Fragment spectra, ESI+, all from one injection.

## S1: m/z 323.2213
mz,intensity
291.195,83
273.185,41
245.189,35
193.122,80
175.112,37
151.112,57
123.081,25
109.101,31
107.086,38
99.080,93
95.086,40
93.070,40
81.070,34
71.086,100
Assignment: Tentatively the lipid FA 18:4;O2 methyl ester (C19H30O4, [M+H]+). (p = 0.52). It comes off at 393 s.
Fragment ions: 291.195 = C18H27O3+ loss of CH4O; 273.185 = C18H25O2+ loss of CH6O2; 193.122 = C12H17O2+; 175.112 = C12H15O+; 151.112 = C10H15O+; 123.081 = C8H11O+; 109.101 = C8H13+; 107.086 = C8H11+; 99.080 = C6H11O+; 95.086 = C7H11+; 93.070 = C7H9+; 81.070 = C6H9+; 71.086 = C5H11+

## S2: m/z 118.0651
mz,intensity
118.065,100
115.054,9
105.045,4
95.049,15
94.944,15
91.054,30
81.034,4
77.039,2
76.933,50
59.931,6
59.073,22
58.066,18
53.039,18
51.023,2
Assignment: Ion formula C8H8N+; adduct and structure open. It comes off at 394 s.

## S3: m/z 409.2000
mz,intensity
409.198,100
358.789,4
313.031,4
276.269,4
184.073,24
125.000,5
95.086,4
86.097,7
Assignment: Fragments with one fitting formula: 95.086 C7H11+, 86.097 C5H12N+. It comes off at 396 s.

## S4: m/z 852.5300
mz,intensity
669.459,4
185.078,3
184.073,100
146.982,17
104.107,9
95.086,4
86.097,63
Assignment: Fragments with one fitting formula: 104.107 C5H14NO+, 86.097 C5H12N+. It comes off at 406 s.

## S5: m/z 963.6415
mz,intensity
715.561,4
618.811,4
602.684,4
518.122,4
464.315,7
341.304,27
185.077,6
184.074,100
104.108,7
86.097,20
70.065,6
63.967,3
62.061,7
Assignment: Tentative composition C46H97N2O14P2+. This scan alone may not settle the call. (p = 0.88). It comes off at 409 s.
Fragment ions: 341.304 = C21H41O3+; 184.074 = C5H15NO4P+; 104.108 = C5H14NO+; 86.097 = C5H12N+; 70.065 = C4H8N+; 62.061 = C2H8NO+

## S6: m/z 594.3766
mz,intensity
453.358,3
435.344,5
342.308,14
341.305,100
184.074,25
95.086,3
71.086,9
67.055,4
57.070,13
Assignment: Tentative composition C29H57NO9P+. (p = 0.73). It comes off at 426 s.
Fragment ions: 341.305 = C21H41O3+; 184.074 = C5H15NO4P+; 71.086 = C5H11+; 67.055 = C5H7+; 57.070 = C4H9+

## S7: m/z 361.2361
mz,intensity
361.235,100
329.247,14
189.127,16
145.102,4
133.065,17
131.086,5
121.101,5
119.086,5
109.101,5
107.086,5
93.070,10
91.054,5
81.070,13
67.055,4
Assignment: Tentative composition C20H34NaO4+. (p = 0.70). It comes off at 438 s.
Fragment ions: 361.235 = precursor; 189.127 = C13H17O+; 145.102 = C11H13+; 133.065 = C9H9O+; 131.086 = C10H11+; 121.101 = C9H13+; 119.086 = C9H11+; 109.101 = C8H13+; 107.086 = C8H11+; 93.070 = C7H9+; 91.054 = C7H7+; 81.070 = C6H9+; 67.055 = C5H7+

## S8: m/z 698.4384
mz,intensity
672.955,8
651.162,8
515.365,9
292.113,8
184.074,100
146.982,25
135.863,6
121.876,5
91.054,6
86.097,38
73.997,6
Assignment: Tentative composition C35H66NNaO9P+. (p = 0.47). It comes off at 443 s.
Fragment ions: 146.982 = C2H5NaO4P+; 91.054 = C7H7+; 86.097 = C5H12N+

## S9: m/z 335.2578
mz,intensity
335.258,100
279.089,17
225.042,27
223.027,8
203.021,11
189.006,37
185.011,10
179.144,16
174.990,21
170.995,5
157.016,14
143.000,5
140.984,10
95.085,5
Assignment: Ion formula C21H35O3+; adduct and structure open. This scan alone may not settle the call. Some main peaks are unassigned, so the spectrum may be mixed. It comes off at 448 s.

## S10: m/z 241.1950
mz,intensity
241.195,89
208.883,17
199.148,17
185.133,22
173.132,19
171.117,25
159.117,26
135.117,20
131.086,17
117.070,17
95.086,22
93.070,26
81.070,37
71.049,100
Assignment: Tentative composition C18H25+. (p = 0.80). It comes off at 450 s.
Fragment ions: 241.195 = precursor; 199.148 = C15H19+ loss of C3H6; 185.133 = C14H17+ loss of C4H8; 173.132 = C13H17+ loss of C5H8; 171.117 = C13H15+ loss of C5H10; 159.117 = C12H15+ loss of C6H10; 135.117 = C10H15+; 131.086 = C10H11+; 117.070 = C9H9+; 95.086 = C7H11+; 93.070 = C7H9+; 81.070 = C6H9+

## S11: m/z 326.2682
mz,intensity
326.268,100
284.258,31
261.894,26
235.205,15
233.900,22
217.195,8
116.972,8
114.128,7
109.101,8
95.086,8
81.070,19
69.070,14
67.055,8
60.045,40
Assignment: Ion formula C19H36NO3+; adduct and structure open. This scan alone may not settle the call. (p = 0.95). It comes off at 452 s.
Fragment ions: 326.268 = precursor; 284.258 = C17H34NO2+ loss of C2H2O; 235.205 = C16H27O+ loss of C3H9NO2; 217.195 = C16H25+; 114.128 = C7H16N+; 109.101 = C8H13+; 95.086 = C7H11+; 81.070 = C6H9+; 69.070 = C5H9+; 67.055 = C5H7+; 60.045 = C2H6NO+

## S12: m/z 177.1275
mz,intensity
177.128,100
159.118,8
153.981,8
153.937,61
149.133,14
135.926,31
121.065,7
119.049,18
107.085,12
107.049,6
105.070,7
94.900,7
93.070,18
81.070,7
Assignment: Ion formula C12H17O+; adduct and structure open. It comes off at 456 s.

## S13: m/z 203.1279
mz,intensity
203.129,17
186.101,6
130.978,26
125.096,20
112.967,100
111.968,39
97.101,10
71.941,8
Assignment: Ion formula C10H19O4+; adduct and structure open. This scan alone may not settle the call. Some main peaks are unassigned, so the spectrum may be mixed. It comes off at 467 s.

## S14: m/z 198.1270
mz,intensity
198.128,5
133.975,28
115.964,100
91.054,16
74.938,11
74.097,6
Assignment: Ion formula C14H16N+; adduct and structure open. Some main peaks are unassigned, so the spectrum may be mixed. It comes off at 474 s.

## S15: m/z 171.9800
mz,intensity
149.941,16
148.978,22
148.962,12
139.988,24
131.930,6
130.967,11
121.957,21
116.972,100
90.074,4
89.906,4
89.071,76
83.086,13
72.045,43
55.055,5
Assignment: No confident match or formula. It comes off at 482 s.

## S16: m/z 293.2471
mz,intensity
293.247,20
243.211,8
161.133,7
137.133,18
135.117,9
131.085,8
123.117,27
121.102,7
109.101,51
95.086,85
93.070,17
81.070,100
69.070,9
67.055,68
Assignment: Likely the lipid FA 18:3 methyl ester (C19H32O2, [M+H]+). (p = 0.73). It comes off at 498 s.
Fragment ions: 293.247 = precursor; 243.211 = C18H27+ loss of CH6O2; 161.133 = C12H17+; 137.133 = C10H17+; 135.117 = C10H15+; 131.085 = C10H11+; 123.117 = C9H15+; 121.102 = C9H13+; 109.101 = C8H13+; 95.086 = C7H11+; 93.070 = C7H9+; 81.070 = C6H9+; 69.070 = C5H9+; 67.055 = C5H7+

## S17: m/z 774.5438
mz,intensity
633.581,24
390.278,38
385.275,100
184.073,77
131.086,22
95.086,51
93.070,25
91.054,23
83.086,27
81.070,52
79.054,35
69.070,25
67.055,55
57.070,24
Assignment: Tentative composition C45H77NO7P+. (p = 0.80). It comes off at 551 s.
Fragment ions: 385.275 = C25H37O3+; 184.073 = C5H15NO4P+; 131.086 = C10H11+; 95.086 = C7H11+; 93.070 = C7H9+; 91.054 = C7H7+; 83.086 = C6H11+; 81.070 = C6H9+; 79.054 = C6H7+; 69.070 = C5H9+; 67.055 = C5H7+; 57.070 = C4H9+

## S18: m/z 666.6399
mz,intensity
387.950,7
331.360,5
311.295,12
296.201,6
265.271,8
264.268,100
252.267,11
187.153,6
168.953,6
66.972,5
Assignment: Tentative composition C42H84NO4+. This ion alone may not settle the call. (p = 0.54). It comes off at 581 s.
Fragment ions: 311.295 = C20H39O2+; 264.268 = C18H34N+

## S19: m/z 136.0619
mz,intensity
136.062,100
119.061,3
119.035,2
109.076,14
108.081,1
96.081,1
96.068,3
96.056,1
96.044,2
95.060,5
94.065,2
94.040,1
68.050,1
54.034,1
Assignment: Ion formula C5H6N5+; adduct and structure open. It comes off at 703 s.

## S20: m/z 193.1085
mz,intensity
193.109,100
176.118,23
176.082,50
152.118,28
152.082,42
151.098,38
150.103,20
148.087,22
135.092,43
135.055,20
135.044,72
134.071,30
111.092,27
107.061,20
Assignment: Tentative composition C9H13N4O+. This scan alone may not settle the call. (p = 0.81). It comes off at 708 s.
Fragment ions: 193.109 = precursor; 176.082 = C9H10N3O+ loss of NH3; 152.082 = C7H10N3O+ loss of C2H3N; 151.098 = C7H11N4+ loss of C2H2O; 150.103 = C8H12N3+ loss of HNCO; 148.087 = C8H10N3+ loss of CH3NO; 135.092 = C8H11N2+ loss of CH2N2O; 135.055 = C7H7N2O+ loss of C2H6N2; 134.071 = C7H8N3+ loss of C2H5NO; 111.092 = C6H11N2+ loss of C3H2N2O; 107.061 = C6H7N2+ loss of C3H6N2O

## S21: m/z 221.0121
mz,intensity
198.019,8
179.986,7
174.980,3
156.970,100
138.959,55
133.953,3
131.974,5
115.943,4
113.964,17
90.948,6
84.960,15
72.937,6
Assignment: Likely inorganic or metal-containing ion. (p = 0.80). It comes off at 715 s.

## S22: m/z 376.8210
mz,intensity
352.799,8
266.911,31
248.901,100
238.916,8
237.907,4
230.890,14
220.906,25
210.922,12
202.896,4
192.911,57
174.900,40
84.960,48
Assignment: Likely inorganic or metal-containing ion. (p = 0.80). It comes off at 721 s.

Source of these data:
Organism or sample type: Mus musculus
Acquired on: Q Exactive
Preparation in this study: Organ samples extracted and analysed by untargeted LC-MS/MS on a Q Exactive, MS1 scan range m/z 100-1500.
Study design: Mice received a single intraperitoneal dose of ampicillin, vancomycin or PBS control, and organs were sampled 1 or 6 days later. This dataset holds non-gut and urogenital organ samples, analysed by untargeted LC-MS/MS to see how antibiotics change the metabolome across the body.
Run details: material: heart; sex: female
Title: ABX 3D Mouse Plates 22-28
Tags: 3DMouse
